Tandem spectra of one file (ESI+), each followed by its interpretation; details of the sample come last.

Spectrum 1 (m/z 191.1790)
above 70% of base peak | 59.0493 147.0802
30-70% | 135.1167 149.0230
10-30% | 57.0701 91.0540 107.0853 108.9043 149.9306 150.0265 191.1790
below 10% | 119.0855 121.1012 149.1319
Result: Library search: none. Formula: undetermined. Fragments with one fitting formula: 57.0701 C4H9+. RT 10.5 min.

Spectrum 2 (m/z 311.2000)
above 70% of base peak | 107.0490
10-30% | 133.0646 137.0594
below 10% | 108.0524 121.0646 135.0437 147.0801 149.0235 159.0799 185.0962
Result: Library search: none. Formula: undetermined. RT 10.5 min.

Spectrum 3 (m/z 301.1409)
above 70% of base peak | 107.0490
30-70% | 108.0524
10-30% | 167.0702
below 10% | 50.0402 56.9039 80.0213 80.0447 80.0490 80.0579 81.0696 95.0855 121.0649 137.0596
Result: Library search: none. Formula: undetermined. RT 10.6 min.

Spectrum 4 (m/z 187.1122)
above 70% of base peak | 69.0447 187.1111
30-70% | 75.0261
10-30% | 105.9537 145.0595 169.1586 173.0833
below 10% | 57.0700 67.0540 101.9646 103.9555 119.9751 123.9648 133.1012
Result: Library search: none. Formula: undetermined. RT 10.6 min.

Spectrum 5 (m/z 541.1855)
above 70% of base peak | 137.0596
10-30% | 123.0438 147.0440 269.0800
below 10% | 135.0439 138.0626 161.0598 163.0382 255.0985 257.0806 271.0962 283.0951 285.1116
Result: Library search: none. Formula: undetermined. RT 10.6 min.

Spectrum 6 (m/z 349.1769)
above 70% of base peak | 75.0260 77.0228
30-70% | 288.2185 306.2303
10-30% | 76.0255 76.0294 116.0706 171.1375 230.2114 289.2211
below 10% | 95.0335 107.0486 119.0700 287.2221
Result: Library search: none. Formula: undetermined. Fragments with one fitting formula: 116.0706 C5H10NO2+, 77.0228 C2H5O3+. RT 10.7 min.

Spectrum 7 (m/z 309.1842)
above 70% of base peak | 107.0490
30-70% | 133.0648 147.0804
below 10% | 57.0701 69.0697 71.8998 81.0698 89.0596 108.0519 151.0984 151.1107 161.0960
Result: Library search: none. Formula: undetermined. Fragments with one fitting formula: 89.0596 C4H9O2+, 57.0701 C4H9+. RT 10.7 min.

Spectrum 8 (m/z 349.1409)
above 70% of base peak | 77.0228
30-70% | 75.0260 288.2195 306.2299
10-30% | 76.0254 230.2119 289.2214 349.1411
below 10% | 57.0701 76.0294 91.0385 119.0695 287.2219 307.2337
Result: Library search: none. Formula: undetermined. Fragments with one fitting formula: 119.0695 C5H11O3+, 91.0385 C3H7O3+, 77.0228 C2H5O3+. RT 10.7 min.

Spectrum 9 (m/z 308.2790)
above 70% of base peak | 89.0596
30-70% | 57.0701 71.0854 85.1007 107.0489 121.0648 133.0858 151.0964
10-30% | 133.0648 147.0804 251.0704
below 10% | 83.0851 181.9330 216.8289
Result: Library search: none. Formula: undetermined. Fragments with one fitting formula: 89.0596 C4H9O2+, 85.1007 C6H13+, 71.0854 C5H11+, 57.0701 C4H9+. Often a marker: 89.0596 (polyethylene glycol unit); isomers are possible. RT 10.7 min.

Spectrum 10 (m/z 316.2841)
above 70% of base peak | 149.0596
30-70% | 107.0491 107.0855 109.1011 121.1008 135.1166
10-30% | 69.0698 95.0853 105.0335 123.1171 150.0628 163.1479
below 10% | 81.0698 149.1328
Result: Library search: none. Formula: undetermined. Fragments with one fitting formula: 69.0698 C5H9+. RT 10.8 min.

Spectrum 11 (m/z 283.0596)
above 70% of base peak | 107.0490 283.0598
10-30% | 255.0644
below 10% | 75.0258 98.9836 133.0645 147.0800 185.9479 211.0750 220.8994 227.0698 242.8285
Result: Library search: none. Formula: undetermined. RT 10.9 min.

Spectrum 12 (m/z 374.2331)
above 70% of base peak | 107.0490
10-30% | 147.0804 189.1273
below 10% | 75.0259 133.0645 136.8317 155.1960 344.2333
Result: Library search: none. Formula: undetermined. RT 10.9 min.

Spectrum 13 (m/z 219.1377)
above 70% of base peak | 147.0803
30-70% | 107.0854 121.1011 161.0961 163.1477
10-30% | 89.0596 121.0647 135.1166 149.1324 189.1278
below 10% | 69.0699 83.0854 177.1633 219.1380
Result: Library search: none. Formula: undetermined. Fragments with one fitting formula: 89.0596 C4H9O2+, 83.0854 C6H11+, 69.0699 C5H9+. Often a marker: 89.0596 (polyethylene glycol unit); isomers are possible. RT 10.9 min.

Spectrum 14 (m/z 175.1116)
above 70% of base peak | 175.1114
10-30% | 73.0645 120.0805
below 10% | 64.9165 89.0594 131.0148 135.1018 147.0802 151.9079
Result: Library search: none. Formula: undetermined. RT 10.9 min.

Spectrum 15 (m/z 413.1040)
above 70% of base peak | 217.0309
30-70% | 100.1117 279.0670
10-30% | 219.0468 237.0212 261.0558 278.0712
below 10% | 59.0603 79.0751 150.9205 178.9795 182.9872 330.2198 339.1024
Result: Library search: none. Formula: undetermined. Fragments with one fitting formula: 100.1117 C6H14N+, 59.0603 C2H7N2+. RT 10.9 min.

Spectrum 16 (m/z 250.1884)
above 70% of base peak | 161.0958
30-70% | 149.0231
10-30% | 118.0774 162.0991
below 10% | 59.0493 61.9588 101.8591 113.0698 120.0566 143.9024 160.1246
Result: Ion formula probably C16H25O2+. What was isolated is the M+1 isotope of that ion. Estimated probability 0.87. RT 10.9 min.

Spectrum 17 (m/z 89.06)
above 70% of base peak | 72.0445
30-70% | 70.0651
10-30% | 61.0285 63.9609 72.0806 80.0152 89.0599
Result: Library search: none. Formula: undetermined. Fragments with one fitting formula: 61.0285 C2H5O2+. RT 11.0 min.

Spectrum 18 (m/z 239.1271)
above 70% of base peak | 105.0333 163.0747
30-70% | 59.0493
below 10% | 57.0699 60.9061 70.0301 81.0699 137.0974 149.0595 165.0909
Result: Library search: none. Formula: undetermined. Fragments with one fitting formula: 59.0493 C3H7O+, 57.0699 C4H9+. RT 11.0 min.

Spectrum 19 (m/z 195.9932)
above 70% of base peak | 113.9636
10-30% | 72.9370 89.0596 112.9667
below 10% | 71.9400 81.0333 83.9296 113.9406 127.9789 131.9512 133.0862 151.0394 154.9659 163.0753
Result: Reads as inorganic or metal-containing ion. This scan alone may not settle the call. Estimated probability 0.76. RT 11.1 min.

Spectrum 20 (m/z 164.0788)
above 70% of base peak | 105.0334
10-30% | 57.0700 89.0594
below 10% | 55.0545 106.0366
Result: The ion is C10H11O2+. What was isolated is the M+1 isotope of that ion. Estimated probability 0.98. RT 11.1 min.

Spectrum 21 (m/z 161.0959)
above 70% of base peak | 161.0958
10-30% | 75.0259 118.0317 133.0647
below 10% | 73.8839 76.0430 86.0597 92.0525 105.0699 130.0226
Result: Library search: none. Formula: undetermined. RT 11.1 min.

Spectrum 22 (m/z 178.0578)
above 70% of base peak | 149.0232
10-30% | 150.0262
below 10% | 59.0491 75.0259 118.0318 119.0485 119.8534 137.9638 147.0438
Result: Tentatively Monoethyl phthalate, CCOC(=O)c1ccccc1C(=O)O (C10H10O4, [M+H-H2O]+). What was isolated is the M+1 isotope of that ion. Estimated probability 0.67. RT 11.1 min.

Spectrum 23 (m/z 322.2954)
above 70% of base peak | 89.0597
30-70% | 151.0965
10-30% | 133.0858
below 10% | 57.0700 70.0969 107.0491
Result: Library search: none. Formula: undetermined. Fragments with one fitting formula: 89.0597 C4H9O2+, 57.0700 C4H9+. Often a marker: 89.0597 (polyethylene glycol unit); isomers are possible. RT 11.2 min.

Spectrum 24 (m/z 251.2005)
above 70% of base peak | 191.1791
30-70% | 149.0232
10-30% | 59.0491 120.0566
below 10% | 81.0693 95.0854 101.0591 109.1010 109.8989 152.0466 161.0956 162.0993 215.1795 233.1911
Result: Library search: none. Formula: undetermined. Fragments with one fitting formula: 59.0491 C3H7O+. RT 11.2 min.

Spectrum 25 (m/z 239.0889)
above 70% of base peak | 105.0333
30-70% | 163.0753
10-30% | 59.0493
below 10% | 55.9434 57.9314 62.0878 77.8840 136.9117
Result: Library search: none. Formula: undetermined. Fragments with one fitting formula: 59.0493 C3H7O+. RT 11.3 min.

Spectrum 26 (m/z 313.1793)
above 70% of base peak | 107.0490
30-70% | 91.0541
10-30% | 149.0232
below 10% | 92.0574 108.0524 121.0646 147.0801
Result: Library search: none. Formula: undetermined. RT 11.4 min.

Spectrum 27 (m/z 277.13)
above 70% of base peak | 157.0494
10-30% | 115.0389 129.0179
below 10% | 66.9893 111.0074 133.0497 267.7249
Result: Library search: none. Formula: undetermined. RT 11.9 min.

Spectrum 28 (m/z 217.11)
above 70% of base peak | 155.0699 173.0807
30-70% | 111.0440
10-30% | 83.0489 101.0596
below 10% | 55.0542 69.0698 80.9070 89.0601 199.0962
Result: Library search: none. Formula: undetermined. Fragments with one fitting formula: 89.0601 C4H9O2+, 69.0698 C5H9+, 55.0542 C4H7+. RT 11.9 min.

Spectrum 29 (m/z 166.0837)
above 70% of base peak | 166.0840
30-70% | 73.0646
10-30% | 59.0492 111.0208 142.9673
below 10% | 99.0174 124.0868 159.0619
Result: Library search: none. Formula: undetermined. Fragments with one fitting formula: 59.0492 C3H7O+. RT 12.2 min.

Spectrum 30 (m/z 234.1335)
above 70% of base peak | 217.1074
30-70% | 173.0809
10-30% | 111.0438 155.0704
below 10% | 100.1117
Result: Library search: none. Formula: undetermined. Fragments with one fitting formula: 100.1117 C6H14N+. RT 12.7 min.

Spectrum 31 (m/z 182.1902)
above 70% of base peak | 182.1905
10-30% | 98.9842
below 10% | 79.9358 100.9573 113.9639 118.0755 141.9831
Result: Reads as inorganic or metal-containing ion. Estimated probability 0.80. RT 13.1 min.

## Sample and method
Organisms in the study include: Bacteria, Fungi
Instrument: Q Exactive Plus
Run details: method: reverse phase LC-MS/MS, Q Exactive Plus; extract: ethanol swab extract; material: surface swab extract (ethanol) of wetted wood coupon
Dataset: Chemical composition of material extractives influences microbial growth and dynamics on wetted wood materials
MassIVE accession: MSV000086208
